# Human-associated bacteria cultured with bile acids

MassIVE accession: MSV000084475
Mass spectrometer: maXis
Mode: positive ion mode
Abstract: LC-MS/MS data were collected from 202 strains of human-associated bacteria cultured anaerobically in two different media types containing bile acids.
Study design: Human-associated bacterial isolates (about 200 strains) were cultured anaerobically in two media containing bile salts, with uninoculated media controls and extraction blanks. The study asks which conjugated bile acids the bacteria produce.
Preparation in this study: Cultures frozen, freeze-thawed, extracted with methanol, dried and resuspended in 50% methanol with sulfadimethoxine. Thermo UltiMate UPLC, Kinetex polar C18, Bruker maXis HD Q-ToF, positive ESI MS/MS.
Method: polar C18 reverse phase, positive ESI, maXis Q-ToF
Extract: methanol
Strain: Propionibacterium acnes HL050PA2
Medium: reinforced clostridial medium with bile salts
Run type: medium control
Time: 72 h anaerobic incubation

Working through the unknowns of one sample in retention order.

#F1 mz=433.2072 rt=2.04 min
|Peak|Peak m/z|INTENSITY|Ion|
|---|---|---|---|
|1|114.067|8|C4H8N3O+|
|2|118.069|6||
|3|143.081|10|C6H11N2O2+|
|4|144.082|7||
|5|146.062|31||
|6|155.083|7||
|7|157.098|7|C7H13N2O2+|
|8|159.094|14||
|9|160.120|7||
|10|169.135|6||
|11|184.108|9|C8H14N3O2+|
|12|187.145|7|C9H19N2O2+|
|13|188.072|100|C11H10NO2+|
|14|189.075|15||
|15|199.074|6||
|16|201.113|8|C11H13N4+|
|17|202.125|6||
|18|205.099|17||
|19|211.142|5||
|20|227.096|6||
|21|303.100|6||
|22|361.655|6||
ID: C21H29N4O6+; most likely C21H28N4O6 as [M+H]+. No structure assigned. A better scan would help confirm this.

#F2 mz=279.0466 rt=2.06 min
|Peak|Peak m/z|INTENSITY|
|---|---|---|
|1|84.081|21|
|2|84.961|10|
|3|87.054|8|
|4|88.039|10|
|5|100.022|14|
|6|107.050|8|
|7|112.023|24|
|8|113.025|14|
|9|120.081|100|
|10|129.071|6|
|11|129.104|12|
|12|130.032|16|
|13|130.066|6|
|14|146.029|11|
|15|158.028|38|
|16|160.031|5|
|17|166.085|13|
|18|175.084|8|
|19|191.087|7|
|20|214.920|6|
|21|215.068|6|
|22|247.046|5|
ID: Small ions: 107.050 C7H7O+, 88.039 C3H6NO2+, 87.054 C3H7N2O+. Tentative formulas, best first: C9H15N2O4S2+ 0.14.

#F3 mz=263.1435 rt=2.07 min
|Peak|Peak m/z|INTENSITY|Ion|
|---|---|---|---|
|1|84.043|12||
|2|84.080|9||
|3|84.962|7||
|4|86.097|100|C5H12N+|
|5|102.054|7|C4H8NO2+|
|6|104.054|19||
|7|108.046|7||
|8|110.072|7||
|9|120.082|13||
|10|129.104|8||
|11|130.056|8||
|12|130.086|17|C6H12NO2+|
|13|147.115|14||
|14|150.058|15|C5H12NO2S+|
|15|161.074|7|C6H13N2OS+|
|16|167.082|33|C8H11N2O2+ (loss of C3H12OS)|
|17|169.139|9||
|18|170.065|8||
|19|195.080|37|C6H15N2O3S+ (loss of C5H8)|
|20|198.112|8|C10H16NO3+ (loss of CH7NS)|
|21|244.166|14||
|22|247.155|7||
ID: [M+H]+ of C11H22N2O3S; a weak lead is Leu-met, CSCCC(NC(=O)C(N)CC(C)C)C(=O)O or something close to it. A better scan would help confirm this.

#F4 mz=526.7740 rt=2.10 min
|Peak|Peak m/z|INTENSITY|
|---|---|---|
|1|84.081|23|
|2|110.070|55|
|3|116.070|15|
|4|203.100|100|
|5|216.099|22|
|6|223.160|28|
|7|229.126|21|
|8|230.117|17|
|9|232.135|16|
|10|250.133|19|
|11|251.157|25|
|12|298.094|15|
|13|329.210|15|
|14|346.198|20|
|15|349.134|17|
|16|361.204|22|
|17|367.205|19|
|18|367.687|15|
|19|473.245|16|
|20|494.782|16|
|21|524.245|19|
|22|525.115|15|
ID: Small ions: 116.070 C5H10NO2+, 84.081 C5H10N+.

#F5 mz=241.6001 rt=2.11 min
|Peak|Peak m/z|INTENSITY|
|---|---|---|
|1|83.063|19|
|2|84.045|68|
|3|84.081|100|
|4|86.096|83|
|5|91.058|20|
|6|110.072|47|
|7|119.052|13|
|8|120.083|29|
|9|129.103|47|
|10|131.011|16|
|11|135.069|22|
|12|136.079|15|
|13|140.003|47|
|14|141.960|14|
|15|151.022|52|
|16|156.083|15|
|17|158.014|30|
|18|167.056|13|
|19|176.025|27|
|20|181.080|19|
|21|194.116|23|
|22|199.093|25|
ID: No annotation.

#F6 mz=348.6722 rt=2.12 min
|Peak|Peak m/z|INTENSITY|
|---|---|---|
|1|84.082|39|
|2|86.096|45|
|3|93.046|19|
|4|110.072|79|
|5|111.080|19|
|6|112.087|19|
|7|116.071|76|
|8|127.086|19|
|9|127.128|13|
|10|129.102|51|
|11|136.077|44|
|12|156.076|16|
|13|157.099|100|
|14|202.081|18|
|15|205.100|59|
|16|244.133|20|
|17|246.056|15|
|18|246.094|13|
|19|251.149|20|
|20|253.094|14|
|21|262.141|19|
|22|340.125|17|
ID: Small ions: 116.071 C5H10NO2+, 86.096 C5H12N+, 84.082 C5H10N+.

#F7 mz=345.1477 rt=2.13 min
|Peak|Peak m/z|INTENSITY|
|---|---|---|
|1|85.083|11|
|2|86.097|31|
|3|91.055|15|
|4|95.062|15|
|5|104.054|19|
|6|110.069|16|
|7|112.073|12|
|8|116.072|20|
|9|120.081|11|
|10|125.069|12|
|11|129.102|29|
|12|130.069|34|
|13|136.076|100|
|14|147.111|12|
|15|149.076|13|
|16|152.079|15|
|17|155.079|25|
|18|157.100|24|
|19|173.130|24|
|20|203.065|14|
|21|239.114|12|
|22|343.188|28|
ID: Small ions: 136.076 C8H10NO+, 129.102 C6H13N2O+, 120.081 C8H10N+, 91.055 C7H7+, 86.097 C5H12N+.

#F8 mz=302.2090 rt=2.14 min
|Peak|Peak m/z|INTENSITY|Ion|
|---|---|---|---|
|1|84.085|11||
|2|86.061|16||
|3|86.096|100|C5H12N+|
|4|110.071|12|C5H8N3+|
|5|113.072|17||
|6|113.087|10||
|7|132.102|11|C6H14NO2+|
|8|138.086|12|C3H12N3O3+|
|9|139.086|10|C7H11N2O+|
|10|146.030|10||
|11|154.074|10|C7H10N2O2+•|
|12|162.079|10|C9H10N2O+•|
|13|181.034|10||
|14|192.083|10||
|15|198.126|16||
|16|199.182|15|C11H23N2O+|
|17|225.091|12||
|18|233.832|12||
|19|244.170|11||
|20|246.096|10||
|21|254.130|12||
|22|296.147|11||
ID: Ion formula probably C14H28N3O4+. A better scan would help confirm this.
Chance of each structure for C14H27N3O4 [M+H]+: 0.11 Ile-Gly-Ile, CCC(C)C(N)C(=O)NCC(=O)NC(C(=O)O)C(C)CC; 0.04 Ile-Leu-Gly, CCC(C)C(N)C(=O)NC(CC(C)C)C(=O)NCC(=O)O; 0.04 Ile-Ile-Gly, CCC(C)C(N)C(=O)NC(C(=O)NCC(=O)O)C(C)CC; 0.03 Leu-Ile-Gly, CCC(C)C(NC(=O)C(N)CC(C)C)C(=O)NCC(=O)O; 0.78 not listed

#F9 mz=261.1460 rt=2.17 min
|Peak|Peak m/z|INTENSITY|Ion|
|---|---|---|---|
|1|84.045|47|C4H6NO+|
|2|84.081|39|C5H10N+|
|3|85.085|7||
|4|86.097|100|C5H12N+|
|5|98.063|11||
|6|100.023|10||
|7|102.055|5|C4H8NO2+|
|8|129.103|26|C6H13N2O+|
|9|130.053|12|C8H6N2+•|
|10|130.089|10||
|11|133.035|7||
|12|140.005|5||
|13|141.108|9||
|14|144.084|11||
|15|151.088|7||
|16|152.107|5|C9H14NO+|
|17|158.077|5||
|18|159.090|5||
|19|167.081|21|C8H11N2O2+ (loss of C3H10O3)|
|20|169.090|10||
|21|195.073|10||
|22|244.165|4||
ID: Ion formula probably C11H21N2O5+. A better scan would help confirm this.
Chance of each structure for C11H20N2O5 [M+H]+: 0.15 gamma-Glu-Ile, CCC(C)C(NC(=O)CCC(N)C(=O)O)C(=O)O; 0.06 Gaburedin B, CC(C)CC(NC(=O)NCCCC(=O)O)C(=O)O; 0.06 2-[[(4S)-4-amino-4-carboxybutanoyl]amino]hexanoic acid, CCCCC(NC(=O)CCC(N)C(=O)O)C(=O)O; 0.05 Glu-Leu, CC(C)CC(NC(=O)C(N)CCC(=O)O)C(=O)O; 0.04 gamma-Glutamylleucine, CC(C)CC(NC(=O)CCC(N)C(=O)O)C(=O)O; 0.64 not listed

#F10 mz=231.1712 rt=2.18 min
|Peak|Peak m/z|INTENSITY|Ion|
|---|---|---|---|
|1|83.997|5||
|2|84.045|43|C4H6NO+|
|3|84.082|19||
|4|86.097|79|C5H12N+|
|5|87.099|6||
|6|91.053|6||
|7|102.946|4||
|8|103.052|5||
|9|115.085|7||
|10|116.071|100|C5H10NO2+|
|11|124.082|5||
|12|129.104|5||
|13|132.104|5||
|14|133.989|4||
|15|149.087|4||
|16|152.071|4||
|17|156.082|7||
|18|156.123|4||
|19|172.956|4||
|20|173.071|4||
|21|178.085|4||
|22|182.165|4||
ID: C11H23N2O3+; most likely C11H22N2O3 as [M+H]+. No structure assigned. A better scan would help confirm this.

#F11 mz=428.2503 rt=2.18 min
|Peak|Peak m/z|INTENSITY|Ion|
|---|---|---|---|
|1|84.081|13|C5H10N+|
|2|114.067|44||
|3|129.103|19||
|4|130.048|12||
|5|146.094|11||
|6|147.077|44|C5H11N2O3+|
|7|150.096|11||
|8|152.070|12|C8H10NO2+|
|9|155.081|13||
|10|157.136|36||
|11|175.116|13||
|12|201.099|11||
|13|209.126|12||
|14|219.110|12|C7H15N4O4+|
|15|224.065|10|C9H10N3O4+|
|16|225.127|13|C16H17O+|
|17|227.102|22|C10H15N2O4+|
|18|244.129|100|C10H18N3O4+|
|19|245.133|18||
|20|293.186|12|C16H25N2O3+|
|21|295.053|10||
|22|328.160|10|C13H22N5O5+|
ID: C19H34N5O6+; most likely C19H33N5O6 as [M+H]+. No structure assigned. A better scan would help confirm this.
Chance of each structure for C19H33N5O6 [M+H]+: 0.12 CCC(C)C(NC(=O)C(C)N)C(=O)N1CCCC1C(=O)NC(CCC(N)=O)C(=O)O (in silico); 0.08 CC(C)CC(NC(=O)C(C)N)C(=O)N1CCCC1C(=O)NC(CCC(N)=O)C(=O)O (in silico); 0.80 not listed

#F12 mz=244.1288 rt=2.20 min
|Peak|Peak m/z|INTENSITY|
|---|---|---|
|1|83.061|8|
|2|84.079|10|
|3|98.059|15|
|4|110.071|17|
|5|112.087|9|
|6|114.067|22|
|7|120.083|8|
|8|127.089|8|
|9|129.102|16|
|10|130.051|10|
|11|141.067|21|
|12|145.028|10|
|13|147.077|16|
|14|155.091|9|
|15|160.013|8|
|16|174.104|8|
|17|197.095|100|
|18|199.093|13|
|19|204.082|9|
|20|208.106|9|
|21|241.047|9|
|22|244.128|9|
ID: Ion formula probably C10H18N3O4+. A better scan would help confirm this.

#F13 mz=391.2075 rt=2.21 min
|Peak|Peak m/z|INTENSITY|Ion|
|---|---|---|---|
|1|84.082|17|C5H10N+|
|2|86.060|24|C4H8NO+|
|3|96.044|11|C5H6NO+|
|4|102.054|9|C4H8NO2+|
|5|116.070|8|C5H10NO2+|
|6|120.082|18||
|7|129.103|12||
|8|141.065|9||
|9|150.091|14|C9H12NO+|
|10|164.107|39|C10H14NO+|
|11|184.100|10||
|12|194.120|10||
|13|196.134|14|C11H18NO2+|
|14|212.128|24|C11H18NO3+|
|15|230.139|100|C11H20NO4+|
|16|231.141|9||
|17|263.177|22||
|18|307.165|47|C16H23N2O4+ (loss of CH8O4)|
|19|309.184|35||
|20|346.115|12||
|21|355.188|24|C17H27N2O6+ (loss of 2 H2O)|
|22|373.194|15||
ID: C17H31N2O8+; most likely C17H30N2O8 as [M+H]+. No structure assigned. A better scan would help confirm this.
Chance of each structure for C17H30N2O8 [M+H]+: 0.14 CC(C)CC(NCC(=O)C(O)C(O)C(O)CO)C(=O)N1CCCC1C(=O)O (in silico); 0.86 not listed

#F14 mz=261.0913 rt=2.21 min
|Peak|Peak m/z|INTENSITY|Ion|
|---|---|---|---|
|1|83.054|7||
|2|84.045|46|C4H6NO+|
|3|84.082|32||
|4|86.096|100|C5H12N+|
|5|110.072|19||
|6|129.100|10||
|7|130.067|12||
|8|130.086|6|C6H12NO2+|
|9|132.082|6||
|10|133.034|7||
|11|144.083|8||
|12|147.115|9||
|13|156.074|6||
|14|159.092|35|C10H11N2+|
|15|167.005|6||
|16|167.084|17||
|17|168.082|7||
|18|170.059|17||
|19|176.075|6|C7H14NO2S+ (loss of C3H3NO2)|
|20|190.061|7||
|21|198.116|22||
|22|244.162|7||
ID: [M+H]+ of C10H16N2O4S; a weak lead is PyroGlu-Met, CSCCC(NC(=O)C1CCC(=O)N1)C(=O)O or something close to it. A better scan would help confirm this.
Chance of each structure for C10H16N2O4S [M+H]+: 0.12 PyroGlu-Met, CSCCC(NC(=O)C1CCC(=O)N1)C(=O)O; 0.88 not listed

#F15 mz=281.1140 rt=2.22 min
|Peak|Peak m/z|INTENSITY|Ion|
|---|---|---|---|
|1|84.081|11|C5H10N+|
|2|86.097|9|C5H12N+|
|3|88.037|5||
|4|103.055|8|C8H7+|
|5|110.074|16||
|6|111.092|5|C6H11N2+|
|7|112.021|12||
|8|113.000|5||
|9|114.114|5||
|10|120.081|100|C8H10N+|
|11|121.080|8||
|12|131.051|10||
|13|132.960|5||
|14|138.064|5||
|15|157.128|5||
|16|158.028|12||
|17|174.972|5||
|18|211.161|7||
|19|213.141|9||
|20|217.110|5||
|21|236.114|5||
|22|244.166|6||
ID: Ion formula probably C13H17N2O5+.
Chance of each structure for C13H16N2O5 [M+H]+: 0.22 H-phe-asp-oh, NC(Cc1ccccc1)C(=O)NC(CC(=O)O)C(=O)O; 0.07 Asp-Phe, NC(CC(=O)O)C(=O)NC(Cc1ccccc1)C(=O)O; 0.71 not listed

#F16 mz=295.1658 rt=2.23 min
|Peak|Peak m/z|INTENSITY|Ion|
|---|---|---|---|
|1|84.082|23||
|2|85.066|10|C5H9O+|
|3|86.097|53|C5H12N+|
|4|99.095|12||
|5|101.107|11|C5H13N2+|
|6|110.072|53||
|7|120.082|100|C8H10N+|
|8|121.084|18||
|9|124.096|10||
|10|126.037|16||
|11|136.078|32||
|12|140.076|17||
|13|146.030|19||
|14|147.113|15|C6H15N2O2+|
|15|159.090|13||
|16|185.115|13||
|17|202.106|12||
|18|218.896|11||
|19|229.114|10||
|20|232.119|10||
|21|240.048|13||
|22|253.084|10||
ID: C15H23N2O4+; most likely C15H22N2O4 as [M+H]+. No structure assigned.

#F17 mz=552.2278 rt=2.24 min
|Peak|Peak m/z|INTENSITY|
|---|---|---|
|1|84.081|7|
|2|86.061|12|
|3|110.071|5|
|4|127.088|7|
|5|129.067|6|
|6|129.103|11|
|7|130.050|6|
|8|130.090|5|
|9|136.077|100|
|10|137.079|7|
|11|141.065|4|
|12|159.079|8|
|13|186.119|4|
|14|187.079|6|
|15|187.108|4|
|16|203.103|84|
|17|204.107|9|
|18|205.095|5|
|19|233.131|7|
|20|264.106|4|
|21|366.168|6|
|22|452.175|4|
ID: Ion formula probably C24H34N5O10+. A better scan would help confirm this.

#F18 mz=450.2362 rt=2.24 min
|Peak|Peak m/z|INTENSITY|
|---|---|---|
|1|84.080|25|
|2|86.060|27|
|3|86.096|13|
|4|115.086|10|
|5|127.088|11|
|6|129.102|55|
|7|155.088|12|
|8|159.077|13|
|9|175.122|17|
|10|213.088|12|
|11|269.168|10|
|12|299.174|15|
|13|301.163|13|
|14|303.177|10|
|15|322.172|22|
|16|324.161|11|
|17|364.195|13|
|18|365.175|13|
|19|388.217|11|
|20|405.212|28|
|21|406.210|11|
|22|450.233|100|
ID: Small ions: 115.086 C5H11N2O+, 86.096 C5H12N+, 86.060 C4H8NO+.

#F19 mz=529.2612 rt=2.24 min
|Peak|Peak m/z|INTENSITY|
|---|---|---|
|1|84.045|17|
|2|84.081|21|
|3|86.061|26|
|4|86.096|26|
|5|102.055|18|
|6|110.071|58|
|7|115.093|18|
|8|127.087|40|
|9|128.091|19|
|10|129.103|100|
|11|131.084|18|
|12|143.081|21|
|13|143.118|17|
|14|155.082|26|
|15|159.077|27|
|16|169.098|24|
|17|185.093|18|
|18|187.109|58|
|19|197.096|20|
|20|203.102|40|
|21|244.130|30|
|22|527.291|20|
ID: Small ions: 143.118 C7H15N2O+, 143.081 C6H11N2O2+, 129.103 C6H13N2O+, 127.087 C6H11N2O+, 110.071 C5H8N3+, 102.055 C4H8NO2+, 86.096 C5H12N+, 86.061 C4H8NO+, 84.081 C5H10N+, 84.045 C4H6NO+.

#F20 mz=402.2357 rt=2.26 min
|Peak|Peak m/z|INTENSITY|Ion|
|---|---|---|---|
|1|84.043|24|C4H6NO+|
|2|84.080|53|C5H10N+|
|3|86.060|30|C4H8NO+|
|4|86.097|53|C5H12N+|
|5|87.057|12||
|6|100.075|14|C5H10NO+|
|7|102.053|17||
|8|110.071|33|C5H8N3+|
|9|112.087|23|C5H10N3+|
|10|116.070|16|C5H10NO2+|
|11|127.086|35|C6H11N2O+|
|12|129.103|100||
|13|133.062|89|C4H9N2O3+|
|14|136.074|12||
|15|139.093|13||
|16|143.083|16||
|17|143.120|27||
|18|155.082|22|C7H11N2O2+|
|19|156.078|20||
|20|157.098|13|C7H13N2O2+|
|21|171.114|58||
|22|185.103|12|C7H13N4O2+|
ID: C17H32N5O6+; most likely C17H31N5O6 as [M+H]+. No structure assigned.

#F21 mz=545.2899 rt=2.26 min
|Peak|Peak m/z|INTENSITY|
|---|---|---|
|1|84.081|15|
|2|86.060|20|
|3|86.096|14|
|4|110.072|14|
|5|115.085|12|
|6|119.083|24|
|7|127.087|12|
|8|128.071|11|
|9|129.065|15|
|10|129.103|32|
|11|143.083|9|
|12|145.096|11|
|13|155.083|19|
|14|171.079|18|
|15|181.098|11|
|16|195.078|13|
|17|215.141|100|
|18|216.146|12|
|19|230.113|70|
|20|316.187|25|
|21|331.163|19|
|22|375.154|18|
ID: Small ions: 129.103 C6H13N2O+, 129.065 C5H9N2O2+, 128.071 C6H10NO2+, 127.087 C6H11N2O+, 86.096 C5H12N+, 86.060 C4H8NO+, 84.081 C5H10N+.

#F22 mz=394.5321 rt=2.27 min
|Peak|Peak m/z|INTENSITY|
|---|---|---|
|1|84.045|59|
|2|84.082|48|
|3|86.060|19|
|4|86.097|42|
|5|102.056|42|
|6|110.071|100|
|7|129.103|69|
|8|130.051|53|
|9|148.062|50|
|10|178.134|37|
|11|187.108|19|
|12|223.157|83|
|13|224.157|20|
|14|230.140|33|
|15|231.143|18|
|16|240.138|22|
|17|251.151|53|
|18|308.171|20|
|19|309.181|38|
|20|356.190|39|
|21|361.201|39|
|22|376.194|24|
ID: Small ions: 129.103 C6H13N2O+, 102.056 C4H8NO2+, 86.097 C5H12N+, 86.060 C4H8NO+, 84.045 C4H6NO+.
